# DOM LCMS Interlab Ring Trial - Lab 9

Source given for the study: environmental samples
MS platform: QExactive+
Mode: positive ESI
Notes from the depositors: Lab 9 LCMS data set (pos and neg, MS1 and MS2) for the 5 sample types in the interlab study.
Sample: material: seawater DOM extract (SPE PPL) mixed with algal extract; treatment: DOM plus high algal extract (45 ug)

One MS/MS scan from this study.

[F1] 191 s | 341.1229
277.107:999 323.128:970 259.096:822[C15H15O4+] 231.102:810[C14H15O3+] 305.100:711 323.111:687 295.131:678 295.117:664 217.086:642[C13H13O3+] 277.119:641 249.112:627[C14H17O4+] 189.091:608[C12H13O2+] 263.091:600[C14H15O5+] 203.107:549[C13H15O2+] 309.109:536 235.097:434[C13H15O4+] 233.117:429[C14H17O3+] 175.075:427[C11H11O2+]
Annotation: Ion C16H21O8+, likely [M+H]+ of C16H20O8; structure open. Estimated probability 0.83.
